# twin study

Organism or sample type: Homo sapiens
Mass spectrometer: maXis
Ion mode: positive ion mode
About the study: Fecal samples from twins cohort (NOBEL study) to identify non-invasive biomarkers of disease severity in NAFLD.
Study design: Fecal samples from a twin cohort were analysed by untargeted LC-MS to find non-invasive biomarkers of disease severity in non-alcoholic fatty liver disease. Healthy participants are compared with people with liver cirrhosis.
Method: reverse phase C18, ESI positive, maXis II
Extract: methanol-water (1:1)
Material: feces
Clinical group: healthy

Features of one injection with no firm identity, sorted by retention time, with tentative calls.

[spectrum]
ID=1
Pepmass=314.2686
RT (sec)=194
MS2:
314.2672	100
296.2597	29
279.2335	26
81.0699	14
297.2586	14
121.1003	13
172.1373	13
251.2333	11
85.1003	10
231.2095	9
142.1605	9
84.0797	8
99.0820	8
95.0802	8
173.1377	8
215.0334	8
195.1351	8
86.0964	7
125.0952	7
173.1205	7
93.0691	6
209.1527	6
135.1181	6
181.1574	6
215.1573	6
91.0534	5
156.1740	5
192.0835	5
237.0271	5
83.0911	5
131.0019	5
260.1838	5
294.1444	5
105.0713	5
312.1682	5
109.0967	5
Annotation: Composition C18H36NO3+; not identified further.

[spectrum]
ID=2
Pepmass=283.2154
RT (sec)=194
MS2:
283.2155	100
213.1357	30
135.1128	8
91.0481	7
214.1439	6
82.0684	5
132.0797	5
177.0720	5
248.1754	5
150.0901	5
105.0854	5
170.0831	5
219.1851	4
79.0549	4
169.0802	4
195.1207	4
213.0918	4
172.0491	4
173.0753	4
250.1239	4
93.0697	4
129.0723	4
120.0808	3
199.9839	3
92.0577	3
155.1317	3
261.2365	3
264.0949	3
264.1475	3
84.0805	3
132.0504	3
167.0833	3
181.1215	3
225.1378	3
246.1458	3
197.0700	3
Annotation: Ion formula probably C19H27N2+. A better scan would help confirm this.

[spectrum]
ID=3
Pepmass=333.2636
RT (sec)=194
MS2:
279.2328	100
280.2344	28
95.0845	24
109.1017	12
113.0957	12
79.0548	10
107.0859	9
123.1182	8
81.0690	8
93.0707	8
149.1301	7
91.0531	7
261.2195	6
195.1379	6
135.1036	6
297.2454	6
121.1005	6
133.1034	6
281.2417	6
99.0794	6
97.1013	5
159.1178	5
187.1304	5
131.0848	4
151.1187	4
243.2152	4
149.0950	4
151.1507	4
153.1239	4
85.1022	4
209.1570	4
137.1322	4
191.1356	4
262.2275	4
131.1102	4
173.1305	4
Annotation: C18H37O5+; most likely C18H36O5 as [M+H]+. No structure assigned. Class: Fatty Acyls. A better scan would help confirm this. (p = 0.92).
Peaks: 79.0548 = C6H7+; 81.0690 = C6H9+; 91.0531 = C7H7+; 93.0707 = C7H9+; 95.0845 = C7H11+; 97.1013 = C7H13+; 99.0794 = C6H11O+; 107.0859 = C8H11+; 109.1017 = C8H13+; 113.0957 = C7H13O+; 121.1005 = C9H13+; 131.0848 = C10H11+; 149.0950 = C10H13O+ (loss of C8H24O4); 261.2195 = C18H29O+ (loss of H8O4); 279.2328 = C18H31O2+ (loss of 3 H2O)

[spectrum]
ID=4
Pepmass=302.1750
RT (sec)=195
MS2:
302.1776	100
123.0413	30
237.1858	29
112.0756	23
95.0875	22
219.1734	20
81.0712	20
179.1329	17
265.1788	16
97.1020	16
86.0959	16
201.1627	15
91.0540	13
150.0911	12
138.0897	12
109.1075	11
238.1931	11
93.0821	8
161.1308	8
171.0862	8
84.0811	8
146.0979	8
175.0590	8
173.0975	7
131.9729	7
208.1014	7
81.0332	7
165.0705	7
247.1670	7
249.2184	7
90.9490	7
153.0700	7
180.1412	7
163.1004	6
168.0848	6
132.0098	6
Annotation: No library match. Formula: undetermined. Small ions: 97.1020 C7H13+, 91.0540 C7H7+, 86.0959 C5H12N+, 84.0811 C5H10N+.

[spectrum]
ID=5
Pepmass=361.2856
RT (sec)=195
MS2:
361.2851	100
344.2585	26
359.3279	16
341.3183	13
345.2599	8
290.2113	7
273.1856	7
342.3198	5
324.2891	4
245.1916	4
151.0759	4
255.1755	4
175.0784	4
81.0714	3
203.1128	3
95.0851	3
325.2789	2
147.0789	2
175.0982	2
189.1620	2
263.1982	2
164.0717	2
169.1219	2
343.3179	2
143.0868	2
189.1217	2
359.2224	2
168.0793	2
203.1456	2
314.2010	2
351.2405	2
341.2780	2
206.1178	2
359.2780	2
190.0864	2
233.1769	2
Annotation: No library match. Formula: undetermined. Mass differences fit NH3 to 344.2585. Small ions: 151.0759 C9H11O2+, 95.0851 C7H11+.

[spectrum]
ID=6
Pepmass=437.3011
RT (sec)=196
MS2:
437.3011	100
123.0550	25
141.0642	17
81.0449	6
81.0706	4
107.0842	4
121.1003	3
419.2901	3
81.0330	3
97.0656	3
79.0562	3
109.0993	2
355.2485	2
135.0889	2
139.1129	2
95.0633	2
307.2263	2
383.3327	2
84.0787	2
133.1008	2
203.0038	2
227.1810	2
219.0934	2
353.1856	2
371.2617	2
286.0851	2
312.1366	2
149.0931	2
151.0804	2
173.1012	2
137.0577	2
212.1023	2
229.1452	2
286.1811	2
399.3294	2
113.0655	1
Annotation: Ion formula probably C27H42NaO3+. This ion alone may not settle the call.

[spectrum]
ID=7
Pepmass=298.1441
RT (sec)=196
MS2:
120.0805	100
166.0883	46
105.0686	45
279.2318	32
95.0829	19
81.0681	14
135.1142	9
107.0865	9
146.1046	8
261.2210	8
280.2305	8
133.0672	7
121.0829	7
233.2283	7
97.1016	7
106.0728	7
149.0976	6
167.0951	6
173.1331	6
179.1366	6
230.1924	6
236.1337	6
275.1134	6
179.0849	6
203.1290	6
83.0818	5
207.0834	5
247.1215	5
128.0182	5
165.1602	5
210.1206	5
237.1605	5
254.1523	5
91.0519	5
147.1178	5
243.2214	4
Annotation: C18H20NO3+; most likely C18H19NO3 as [M+H]+. No structure assigned. (p = 0.83).
Peaks: 97.1016 = C7H13+; 105.0686 = C8H9+ (loss of C10H11NO3); 120.0805 = C8H10N+ (loss of C10H10O3); 173.1331 = C13H17+ (loss of C5H3NO3); 179.0849 = C14H11+ (loss of C4H9NO3); 254.1523 = C17H20NO+ (loss of CO2)
Chance of each structure for C18H19NO3 [M+H]+: 3-phenyl-2-(3-phenylpropanoylamino)propanoic acid, O=C(CCc1ccccc1)NC(Cc1ccccc1)C(=O)O (0.14); none of these (0.86)

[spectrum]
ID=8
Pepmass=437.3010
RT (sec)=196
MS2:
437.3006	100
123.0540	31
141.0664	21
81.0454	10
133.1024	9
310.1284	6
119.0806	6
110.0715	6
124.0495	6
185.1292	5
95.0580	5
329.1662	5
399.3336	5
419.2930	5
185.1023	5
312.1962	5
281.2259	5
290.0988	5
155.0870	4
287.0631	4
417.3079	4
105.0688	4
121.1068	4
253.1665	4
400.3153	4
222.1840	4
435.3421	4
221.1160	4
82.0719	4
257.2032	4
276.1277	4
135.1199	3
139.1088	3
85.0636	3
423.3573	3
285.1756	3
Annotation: Ion formula probably C27H42NaO3+. This ion alone may not settle the call.
